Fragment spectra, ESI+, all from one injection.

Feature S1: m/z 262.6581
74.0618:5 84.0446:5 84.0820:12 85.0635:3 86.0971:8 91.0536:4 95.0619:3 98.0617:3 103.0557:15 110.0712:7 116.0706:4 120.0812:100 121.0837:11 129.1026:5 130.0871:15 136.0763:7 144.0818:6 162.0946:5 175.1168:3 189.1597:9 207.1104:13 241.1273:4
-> No formula scored well. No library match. Retention time: 0.5 min.

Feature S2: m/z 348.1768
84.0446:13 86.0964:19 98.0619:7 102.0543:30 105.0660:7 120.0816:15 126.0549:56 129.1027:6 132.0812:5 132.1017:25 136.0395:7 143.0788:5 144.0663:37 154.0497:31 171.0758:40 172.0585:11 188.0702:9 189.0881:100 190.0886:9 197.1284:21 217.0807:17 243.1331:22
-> [M+H]+ of C14H25N3O7; a weak lead is Ser-Glu-Ile, CCC(C)C(NC(=O)C(CCC(=O)O)NC(=O)C(N)CO)C(=O)O or something close to it. Retention time: 0.9 min.
Structure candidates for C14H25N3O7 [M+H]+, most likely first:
  Ser-Glu-Leu, CC(C)CC(NC(=O)C(CCC(=O)O)NC(=O)C(N)CO)C(=O)O 0.24
  Ser-Glu-Ile, CCC(C)C(NC(=O)C(CCC(=O)O)NC(=O)C(N)CO)C(=O)O 0.07
  something else 0.69
Peaks:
  84.0446 C4H6NO+
  86.0964 C5H12N+
  102.0543 C4H8NO2+
  105.0660 C3H9N2O2+
  120.0816 C8H10N+
  126.0549 C6H8NO2+
  129.1027 C6H13N2O+
  132.0812 C9H10N+
  132.1017 C6H14NO2+
  136.0395 C7H6NO2+
  144.0663 C6H10NO3+
  154.0497 C7H8NO3+
  171.0758 C7H11N2O3+
  188.0702 C11H10NO2+
  189.0881 C7H13N2O4+
  197.1284 C10H17N2O2+
  243.1331 C11H19N2O4+

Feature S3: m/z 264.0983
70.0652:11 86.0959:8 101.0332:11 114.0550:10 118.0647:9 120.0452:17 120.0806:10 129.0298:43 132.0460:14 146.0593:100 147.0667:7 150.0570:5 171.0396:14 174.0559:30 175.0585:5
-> Best ion formula, uncertain: C12H14N3O4+. Retention time: 1.2 min.
Peaks:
  70.0652 C4H8N+
  114.0550 C5H8NO2+
  118.0647 C8H8N+
  120.0452 C7H6NO+
  120.0806 C8H10N+
  129.0298 C4H5N2O3+
  146.0593 C9H8NO+
  171.0396 C6H7N2O4+ (loss of C6H7N)
  174.0559 C10H8NO2+ (loss of C2H6N2O2)

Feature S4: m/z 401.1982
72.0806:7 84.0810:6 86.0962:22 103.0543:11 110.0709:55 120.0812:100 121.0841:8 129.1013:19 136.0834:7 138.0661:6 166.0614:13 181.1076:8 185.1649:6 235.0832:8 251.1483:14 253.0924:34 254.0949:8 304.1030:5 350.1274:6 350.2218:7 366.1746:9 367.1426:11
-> Small ions: 138.0661 C6H8N3O+, 120.0812 C8H10N+, 110.0709 C5H8N3+, 103.0543 C8H7+, 86.0962 C5H12N+, 84.0810 C5H10N+, 72.0806 C4H10N+. No formula scored well. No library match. Retention time: 3.1 min.

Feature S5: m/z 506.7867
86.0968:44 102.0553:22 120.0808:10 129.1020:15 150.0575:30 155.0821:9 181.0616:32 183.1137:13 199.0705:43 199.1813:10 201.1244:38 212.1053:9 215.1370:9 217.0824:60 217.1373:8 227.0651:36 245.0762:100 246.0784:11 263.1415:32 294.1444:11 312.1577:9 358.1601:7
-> Small ions: 120.0808 C8H10N+, 102.0553 C4H8NO2+, 86.0968 C5H12N+. No formula scored well. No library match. Retention time: 3.1 min.

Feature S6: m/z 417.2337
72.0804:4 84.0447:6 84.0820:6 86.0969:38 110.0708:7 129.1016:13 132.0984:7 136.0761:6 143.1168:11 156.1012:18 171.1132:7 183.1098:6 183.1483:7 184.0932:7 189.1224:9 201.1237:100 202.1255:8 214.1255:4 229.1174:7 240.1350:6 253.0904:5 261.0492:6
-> Small ions: 136.0761 C8H10NO+, 110.0708 C5H8N3+, 86.0969 C5H12N+, 84.0447 C4H6NO+. No formula scored well. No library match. Retention time: 3.2 min.

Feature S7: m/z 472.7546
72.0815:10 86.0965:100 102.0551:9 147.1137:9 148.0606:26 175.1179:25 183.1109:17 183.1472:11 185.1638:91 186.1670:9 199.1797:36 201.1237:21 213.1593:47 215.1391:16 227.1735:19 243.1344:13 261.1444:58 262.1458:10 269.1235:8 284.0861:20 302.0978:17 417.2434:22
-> Small ions: 102.0551 C4H8NO2+, 86.0965 C5H12N+, 72.0815 C4H10N+. No formula scored well. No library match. Retention time: 3.2 min.

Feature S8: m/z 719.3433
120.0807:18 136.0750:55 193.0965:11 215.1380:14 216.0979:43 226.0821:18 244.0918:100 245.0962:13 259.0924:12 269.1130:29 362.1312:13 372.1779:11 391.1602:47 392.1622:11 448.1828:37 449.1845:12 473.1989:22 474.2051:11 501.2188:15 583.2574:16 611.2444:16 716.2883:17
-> Best ion formula, uncertain: C30H51N6O14+. A better scan would help confirm this. Retention time: 3.3 min.
Peaks:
  120.0807 C8H10N+
  136.0750 C8H10NO+
  216.0979 C8H14N3O4+
  226.0821 C9H12N3O4+
  259.0924 C10H15N2O6+
  269.1130 C12H17N2O5+
  372.1779 C16H26N3O7+
  448.1828 C19H30NO11+
  474.2051 C15H32N5O12+
  583.2574 C21H39N6O13+
  611.2444 C28H39N2O13+

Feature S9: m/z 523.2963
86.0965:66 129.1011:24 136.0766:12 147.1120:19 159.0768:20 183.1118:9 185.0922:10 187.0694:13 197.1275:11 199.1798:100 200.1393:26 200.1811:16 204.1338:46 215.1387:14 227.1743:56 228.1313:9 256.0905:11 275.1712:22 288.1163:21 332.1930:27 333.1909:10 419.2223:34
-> Small ions: 159.0768 C6H11N2O3+, 136.0766 C8H10NO+, 86.0965 C5H12N+. No formula scored well. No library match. Retention time: 3.3 min.

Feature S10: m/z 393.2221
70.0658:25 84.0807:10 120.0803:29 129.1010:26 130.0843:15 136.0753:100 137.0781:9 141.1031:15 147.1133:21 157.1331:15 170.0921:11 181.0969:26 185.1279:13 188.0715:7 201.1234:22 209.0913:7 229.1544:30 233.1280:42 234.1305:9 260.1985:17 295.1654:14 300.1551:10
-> Small ions: 170.0921 C7H12N3O2+, 141.1031 C7H13N2O+, 120.0803 C8H10N+, 84.0807 C5H10N+, 70.0658 C4H8N+. No formula scored well. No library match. Retention time: 3.4 min.

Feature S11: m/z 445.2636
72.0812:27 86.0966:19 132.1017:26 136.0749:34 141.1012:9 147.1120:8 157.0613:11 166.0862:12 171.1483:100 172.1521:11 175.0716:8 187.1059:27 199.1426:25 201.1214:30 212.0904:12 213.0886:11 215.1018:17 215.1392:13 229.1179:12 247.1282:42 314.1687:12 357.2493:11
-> Ion C20H37N4O7+, likely [M+H]+ of C20H36N4O7; structure open. Retention time: 3.4 min.
Structure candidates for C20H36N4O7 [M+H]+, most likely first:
  CC(C)CC(NC(=O)C(CC(=O)O)NC(=O)C(NC(=O)C(N)C(C)C)C(C)C)C(=O)O (in silico) 0.16
  CCC(C)C(NC(=O)C(CC(=O)O)NC(=O)C(NC(=O)C(N)C(C)C)C(C)C)C(=O)O (in silico) 0.05
  something else 0.79
Peaks:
  72.0812 C4H10N+
  86.0966 C5H12N+
  132.1017 C6H14NO2+
  136.0749 C6H8N4+•
  147.1120 C6H15N2O2+
  157.0613 C6H9N2O3+
  166.0862 C9H12NO2+
  175.0716 C6H11N2O4+
  215.1018 C9H15N2O4+
  215.1392 C10H19N2O3+
  229.1179 C10H17N2O4+
  247.1282 C10H19N2O5+
  357.2493 C17H33N4O4+ (loss of C3H4O3)

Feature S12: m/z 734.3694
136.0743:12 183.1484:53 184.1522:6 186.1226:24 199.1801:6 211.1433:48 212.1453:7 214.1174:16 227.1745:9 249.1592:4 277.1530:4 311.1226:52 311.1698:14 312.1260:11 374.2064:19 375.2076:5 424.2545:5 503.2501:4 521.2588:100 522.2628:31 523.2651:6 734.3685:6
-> Best ion formula, uncertain: C34H52N7O11+. A better scan would help confirm this. Retention time: 3.5 min.
Peaks:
  136.0743 C6H8N4+•
  199.1801 C11H23N2O+
  214.1174 C7H14N6O2+•
  249.1592 C14H21N2O2+
  311.1698 C13H27O8+
  734.3685 C34H52N7O11+ (precursor)

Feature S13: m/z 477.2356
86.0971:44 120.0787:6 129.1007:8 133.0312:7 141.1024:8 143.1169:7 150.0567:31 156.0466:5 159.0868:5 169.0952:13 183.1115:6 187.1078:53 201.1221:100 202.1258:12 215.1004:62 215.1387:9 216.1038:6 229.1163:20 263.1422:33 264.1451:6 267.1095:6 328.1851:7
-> Small ions: 86.0971 C5H12N+. No formula scored well. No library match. Retention time: 3.6 min.

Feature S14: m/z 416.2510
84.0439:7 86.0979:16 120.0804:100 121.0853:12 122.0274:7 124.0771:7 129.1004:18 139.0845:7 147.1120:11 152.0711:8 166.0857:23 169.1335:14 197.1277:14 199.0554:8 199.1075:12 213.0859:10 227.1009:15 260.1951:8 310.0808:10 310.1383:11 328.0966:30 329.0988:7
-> Small ions: 152.0711 C8H10NO2+, 120.0804 C8H10N+, 84.0439 C4H6NO+. No formula scored well. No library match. Retention time: 3.8 min.

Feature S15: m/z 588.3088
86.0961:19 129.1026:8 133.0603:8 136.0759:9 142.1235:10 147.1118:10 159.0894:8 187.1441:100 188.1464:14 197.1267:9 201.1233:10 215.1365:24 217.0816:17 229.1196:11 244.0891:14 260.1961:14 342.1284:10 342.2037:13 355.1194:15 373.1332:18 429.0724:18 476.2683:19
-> Small ions: 142.1235 C8H16NO+, 129.1026 C6H13N2O+, 86.0961 C5H12N+. No formula scored well. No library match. Retention time: 3.8 min.

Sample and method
Source given for the study: food metagenome
Acquired on: maXis
Preparation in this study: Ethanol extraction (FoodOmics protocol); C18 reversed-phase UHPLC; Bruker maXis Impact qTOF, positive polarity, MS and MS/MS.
Material: turkey
Extract: ethanol
Method: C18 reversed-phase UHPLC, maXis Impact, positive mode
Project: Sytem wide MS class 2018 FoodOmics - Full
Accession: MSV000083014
